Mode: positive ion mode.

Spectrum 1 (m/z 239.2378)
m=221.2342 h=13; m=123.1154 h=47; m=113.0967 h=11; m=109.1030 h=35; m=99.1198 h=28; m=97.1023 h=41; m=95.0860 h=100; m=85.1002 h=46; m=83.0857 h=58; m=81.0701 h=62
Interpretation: Tentative formulas, best first: C16H31O+ 0.55. Under C16H31O+: main product ions: 113.0967 C7H13O+, 95.0860 C7H11+, 85.1002 C6H13+, 83.0857 C6H11+, 81.0701 C6H9+. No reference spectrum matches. Retention time: 6.7 min.

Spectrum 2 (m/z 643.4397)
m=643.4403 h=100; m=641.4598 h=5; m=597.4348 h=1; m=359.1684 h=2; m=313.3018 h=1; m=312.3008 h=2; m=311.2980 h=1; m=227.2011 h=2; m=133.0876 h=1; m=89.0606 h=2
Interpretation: Losses from the precursor: CH2O2 to 597.4348. No formula scored well. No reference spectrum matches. Retention time: 7.5 min.

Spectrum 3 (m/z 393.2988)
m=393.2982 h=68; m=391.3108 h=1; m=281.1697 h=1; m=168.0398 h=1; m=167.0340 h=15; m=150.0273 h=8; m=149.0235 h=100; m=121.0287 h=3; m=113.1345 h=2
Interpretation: Ion C22H42NaO4+, likely [M+Na]+ of C22H42O4; structure open. Retention time: 7.5 min.

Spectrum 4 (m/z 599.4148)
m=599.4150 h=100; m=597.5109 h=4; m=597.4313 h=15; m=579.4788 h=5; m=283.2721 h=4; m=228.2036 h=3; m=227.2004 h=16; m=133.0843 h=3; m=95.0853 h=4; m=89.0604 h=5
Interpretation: Ion formula probably C33H59O9+. Retention time: 7.6 min.

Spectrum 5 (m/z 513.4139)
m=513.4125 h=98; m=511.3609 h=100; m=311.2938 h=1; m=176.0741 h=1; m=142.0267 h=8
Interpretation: Ion formula probably C28H58NaO6+. This ion alone may not settle the call. Retention time: 7.6 min.

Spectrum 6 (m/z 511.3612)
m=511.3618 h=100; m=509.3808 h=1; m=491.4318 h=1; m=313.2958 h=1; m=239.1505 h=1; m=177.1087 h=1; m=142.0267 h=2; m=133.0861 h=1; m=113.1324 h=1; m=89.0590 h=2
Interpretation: Small ions: 133.0861 C6H13O3+, 113.1324 C8H17+, 89.0590 C4H9O2+. Commonly read as 133.0861 (polyethylene glycol unit), 89.0590 (polyethylene glycol unit), though other structures fit. No formula scored well. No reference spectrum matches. Retention time: 7.6 min.

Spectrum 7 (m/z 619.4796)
m=340.3315 h=9; m=339.3273 h=45; m=256.2363 h=14; m=255.2329 h=87 [C16H31O2+]; m=228.2036 h=11; m=227.2012 h=99 [C14H27O2+]; m=200.1738 h=10; m=199.1696 h=100 [C12H23O2+]; m=172.1421 h=8; m=171.1385 h=87 [C10H19O2+]
Interpretation: Ion formula probably C34H67O9+. This ion alone may not settle the call. Retention time: 7.8 min.

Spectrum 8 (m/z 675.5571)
m=358.2830 h=23; m=357.2790 h=100 [C24H37O2+]; m=339.2713 h=8; m=283.2653 h=20; m=261.1855 h=6 [C17H25O2+]; m=215.1812 h=6; m=163.1487 h=6 [C12H19+]; m=147.1178 h=8; m=133.1023 h=7; m=121.1018 h=7 [C9H13+]
Interpretation: Ion C42H75O6+, likely [M+H]+ of C42H74O6; structure open. Retention time: 8.1 min.
Possible structures for C42H74O6 [M+H]+ (probability): CCCCCCC(O)CCCCCCCCCCC(=O)OC1CCC2(C)C(CCC3C2CC(O)C2(C)C(C(C)CCC(=O)O)CCC32)C1 (in silico), p=0.08; CCCCCCC(O)CCCCCCCCCCC(=O)OC1CCC2(C)C(C1)CC(O)C1C2CCC2(C)C(C(C)CCC(=O)O)CCC12 (in silico), p=0.06; none of these, p=0.86

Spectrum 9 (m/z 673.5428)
m=358.2840 h=17; m=357.2800 h=67 [C24H37O2+]; m=339.2694 h=10 [C24H35O+]; m=300.2627 h=10; m=299.2583 h=100 [C18H35O3+]; m=281.2475 h=7 [C18H33O2+]; m=161.1351 h=7; m=141.1281 h=14 [C9H17O+]; m=109.1019 h=13 [C8H13+]; m=95.0855 h=8 [C7H11+]
Interpretation: Tentatively CCCCCCCCC=CCCCCCCCC(=O)OC1CCC2(C)C(C1)CC(O)C1C2CC(O)C2(C)C(C(C)CCC(=O)O)CCC12 or a related isomer (C42H72O6, [M+H]+). Retention time: 8.2 min.

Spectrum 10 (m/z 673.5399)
m=358.2817 h=20; m=357.2791 h=67 [C24H37O2+]; m=339.2671 h=11 [C24H35O+]; m=300.2614 h=14; m=299.2572 h=100 [C18H35O3+]; m=281.2477 h=5 [C18H33O2+]; m=201.1626 h=5 [C15H21+]; m=149.1317 h=8 [C11H17+]; m=147.1163 h=6 [C11H15+]; m=141.1271 h=9 [C9H17O+]
Interpretation: Tentatively CCCCCCCCC=CCCCCCCCC(=O)OC1CCC2(C)C(C1)CC(O)C1C2CC(O)C2(C)C(C(C)CCC(=O)O)CCC12 or a related isomer (C42H72O6, [M+H]+). Retention time: 8.2 min.

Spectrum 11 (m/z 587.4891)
m=566.5099 h=3; m=524.5013 h=5; m=283.2620 h=8 [C18H35O2+]; m=256.2353 h=16; m=255.2324 h=91 [C16H31O2+]; m=252.2706 h=3; m=228.2051 h=13; m=227.2009 h=100 [C14H27O2+]; m=199.1717 h=6; m=117.0909 h=3
Interpretation: Ion C34H67O7+, likely [M+H]+ of C34H66O7; structure open. Retention time: 8.9 min.
Possible structures for C34H66O7 [M+H]+ (probability): CCCCCCCCCCCCCC(=O)OCCOCCOCCOCCOC(=O)CCCCCCCCCCC (in silico), p=0.21; none of these, p=0.79

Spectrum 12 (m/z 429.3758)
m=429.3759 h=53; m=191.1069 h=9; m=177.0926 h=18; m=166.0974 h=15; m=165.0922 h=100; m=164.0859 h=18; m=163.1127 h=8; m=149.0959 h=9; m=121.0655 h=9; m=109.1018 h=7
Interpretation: Small ions: 121.0655 C8H9O+, 109.1018 C8H13+. No formula scored well. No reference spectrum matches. Retention time: 9.1 min.

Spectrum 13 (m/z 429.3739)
m=429.3744 h=49 [C29H49O2+ precursor]; m=427.4016 h=6; m=205.1228 h=6 [C13H17O2+]; m=191.1054 h=6 [C12H15O2+]; m=177.0913 h=8 [C11H13O2+]; m=166.0966 h=9; m=165.0914 h=100 [C10H13O2+]; m=164.0829 h=16 [C10H12O2+•]; m=163.1122 h=11 [C11H15O+]; m=137.0961 h=10 [C9H13O+]
Interpretation: Ion C29H49O2+, likely [M+H]+ of C29H48O2; structure open. Class: Prenol lipids. Retention time: 9.2 min.
Possible structures for C29H48O2 [M+H]+ (probability): C=C(C)CCCC(C)CCCC(C)CCCC1(C)CCc2c(C)c(O)c(C)c(C)c2O1, p=0.30; C=C(C)C(CCC(C)CCCC(C)C)CCC1(C)CCc2c(C)c(O)c(C)c(C)c2O1, p=0.03; none of these, p=0.67

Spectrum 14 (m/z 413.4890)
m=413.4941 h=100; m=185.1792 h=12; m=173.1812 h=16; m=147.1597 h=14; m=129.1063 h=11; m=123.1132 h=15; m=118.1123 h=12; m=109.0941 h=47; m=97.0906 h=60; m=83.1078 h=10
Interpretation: Small ions: 147.1597 C6H19N4+. No formula scored well. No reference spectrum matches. Retention time: 9.3 min.

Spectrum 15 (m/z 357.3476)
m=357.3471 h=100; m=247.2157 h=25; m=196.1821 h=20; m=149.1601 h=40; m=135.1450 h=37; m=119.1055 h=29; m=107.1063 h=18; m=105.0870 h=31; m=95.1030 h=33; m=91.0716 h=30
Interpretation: Small ions: 119.1055 C6H15O2+. No formula scored well. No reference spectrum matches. Retention time: 9.6 min.

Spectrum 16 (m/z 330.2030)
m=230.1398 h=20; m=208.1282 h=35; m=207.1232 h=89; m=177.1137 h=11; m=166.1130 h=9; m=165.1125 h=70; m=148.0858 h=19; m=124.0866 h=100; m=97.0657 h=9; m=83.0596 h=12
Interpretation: Small ions: 83.0596 C4H7N2+. Tentative formulas, best first: C15H28N3O5+ 0.18. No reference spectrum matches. Retention time: 10.2 min.

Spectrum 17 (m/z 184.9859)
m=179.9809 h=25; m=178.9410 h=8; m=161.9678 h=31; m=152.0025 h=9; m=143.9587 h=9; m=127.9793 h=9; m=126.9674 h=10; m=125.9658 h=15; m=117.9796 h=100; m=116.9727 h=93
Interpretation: Reads as inorganic or metal-containing ion. Retention time: 10.2 min.

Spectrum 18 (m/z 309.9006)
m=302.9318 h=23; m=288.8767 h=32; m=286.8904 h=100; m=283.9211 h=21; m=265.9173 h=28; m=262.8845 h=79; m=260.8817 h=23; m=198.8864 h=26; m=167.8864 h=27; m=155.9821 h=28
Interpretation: Reads as inorganic or metal-containing ion. Retention time: 10.2 min.

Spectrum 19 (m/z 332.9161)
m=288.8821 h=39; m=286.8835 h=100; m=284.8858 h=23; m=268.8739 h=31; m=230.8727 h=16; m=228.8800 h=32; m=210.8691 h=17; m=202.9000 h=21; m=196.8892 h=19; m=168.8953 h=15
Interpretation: Reads as inorganic or metal-containing ion. Retention time: 10.2 min.

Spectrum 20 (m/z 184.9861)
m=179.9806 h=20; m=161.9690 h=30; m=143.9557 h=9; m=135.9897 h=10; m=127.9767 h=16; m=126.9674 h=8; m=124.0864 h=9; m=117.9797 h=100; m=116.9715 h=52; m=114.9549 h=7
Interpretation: Reads as inorganic or metal-containing ion. Retention time: 10.2 min.

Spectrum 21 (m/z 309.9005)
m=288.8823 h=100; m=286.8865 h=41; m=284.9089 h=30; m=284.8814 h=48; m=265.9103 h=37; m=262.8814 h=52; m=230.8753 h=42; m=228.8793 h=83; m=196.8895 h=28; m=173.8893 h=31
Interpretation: Reads as inorganic or metal-containing ion. Retention time: 10.2 min.

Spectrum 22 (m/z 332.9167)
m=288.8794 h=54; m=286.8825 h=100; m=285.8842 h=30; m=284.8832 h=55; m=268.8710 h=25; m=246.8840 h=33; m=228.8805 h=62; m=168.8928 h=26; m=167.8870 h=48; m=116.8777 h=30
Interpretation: Reads as inorganic or metal-containing ion. Retention time: 10.2 min.

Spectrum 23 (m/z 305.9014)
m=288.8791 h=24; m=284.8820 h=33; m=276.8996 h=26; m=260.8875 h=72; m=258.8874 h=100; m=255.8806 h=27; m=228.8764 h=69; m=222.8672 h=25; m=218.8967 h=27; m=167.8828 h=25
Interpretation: Reads as inorganic or metal-containing ion. Retention time: 10.3 min.

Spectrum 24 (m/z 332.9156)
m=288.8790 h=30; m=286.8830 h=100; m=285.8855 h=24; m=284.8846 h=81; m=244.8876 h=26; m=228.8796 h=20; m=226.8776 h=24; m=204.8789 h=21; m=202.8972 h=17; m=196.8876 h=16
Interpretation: Reads as inorganic or metal-containing ion. Retention time: 10.3 min.

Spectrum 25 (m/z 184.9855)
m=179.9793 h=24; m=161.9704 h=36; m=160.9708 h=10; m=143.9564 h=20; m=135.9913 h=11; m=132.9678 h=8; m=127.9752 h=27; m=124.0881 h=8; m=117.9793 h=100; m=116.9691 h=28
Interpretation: Reads as inorganic or metal-containing ion. Retention time: 10.3 min.

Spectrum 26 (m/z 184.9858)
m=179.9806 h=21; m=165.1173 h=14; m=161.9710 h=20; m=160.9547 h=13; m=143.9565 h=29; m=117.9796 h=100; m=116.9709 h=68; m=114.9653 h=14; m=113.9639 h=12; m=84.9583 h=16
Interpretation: Reads as inorganic or metal-containing ion. Retention time: 10.3 min.

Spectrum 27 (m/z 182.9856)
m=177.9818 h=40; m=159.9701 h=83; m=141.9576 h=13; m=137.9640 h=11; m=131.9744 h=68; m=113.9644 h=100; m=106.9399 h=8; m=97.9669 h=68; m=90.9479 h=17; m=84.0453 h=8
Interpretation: Reads as inorganic or metal-containing ion. Retention time: 10.3 min.

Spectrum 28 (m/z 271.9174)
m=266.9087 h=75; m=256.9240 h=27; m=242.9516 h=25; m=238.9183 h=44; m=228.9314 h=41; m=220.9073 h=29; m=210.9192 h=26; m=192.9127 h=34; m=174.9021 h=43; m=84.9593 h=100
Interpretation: Reads as inorganic or metal-containing ion. Retention time: 10.3 min.

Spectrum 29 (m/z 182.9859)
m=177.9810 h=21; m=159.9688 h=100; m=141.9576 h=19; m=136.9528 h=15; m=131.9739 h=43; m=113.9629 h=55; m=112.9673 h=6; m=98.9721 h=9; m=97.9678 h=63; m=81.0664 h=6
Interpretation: Reads as inorganic or metal-containing ion. Retention time: 10.3 min.

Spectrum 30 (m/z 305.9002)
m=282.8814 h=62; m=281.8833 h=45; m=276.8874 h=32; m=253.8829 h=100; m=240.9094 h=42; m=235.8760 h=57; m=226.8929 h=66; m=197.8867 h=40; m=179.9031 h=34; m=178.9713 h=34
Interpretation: Reads as inorganic or metal-containing ion. Retention time: 10.3 min.

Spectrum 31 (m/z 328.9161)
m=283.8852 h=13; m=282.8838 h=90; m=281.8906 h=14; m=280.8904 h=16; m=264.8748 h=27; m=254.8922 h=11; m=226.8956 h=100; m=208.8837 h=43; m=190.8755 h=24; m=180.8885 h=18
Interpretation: Reads as inorganic or metal-containing ion. Retention time: 10.3 min.

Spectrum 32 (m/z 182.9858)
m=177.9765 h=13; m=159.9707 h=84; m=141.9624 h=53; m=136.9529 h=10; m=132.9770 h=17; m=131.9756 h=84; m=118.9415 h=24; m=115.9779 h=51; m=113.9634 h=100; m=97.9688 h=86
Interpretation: Reads as inorganic or metal-containing ion. Retention time: 10.3 min.

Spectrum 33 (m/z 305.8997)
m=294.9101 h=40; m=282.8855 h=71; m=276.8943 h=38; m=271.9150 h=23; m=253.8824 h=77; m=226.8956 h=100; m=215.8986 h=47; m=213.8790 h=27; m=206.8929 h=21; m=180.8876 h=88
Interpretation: Reads as inorganic or metal-containing ion. Retention time: 10.3 min.

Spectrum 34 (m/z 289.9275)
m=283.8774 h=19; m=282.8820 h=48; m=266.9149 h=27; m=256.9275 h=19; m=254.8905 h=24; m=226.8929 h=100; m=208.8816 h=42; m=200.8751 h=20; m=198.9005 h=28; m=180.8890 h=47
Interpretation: Reads as inorganic or metal-containing ion. Retention time: 10.3 min.

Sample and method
Organism or sample type: Homo sapiens
Instrument: maXis
Treatment: diet with fewer than 10 types of plants
Method: maXis QTOF LC-MS
Data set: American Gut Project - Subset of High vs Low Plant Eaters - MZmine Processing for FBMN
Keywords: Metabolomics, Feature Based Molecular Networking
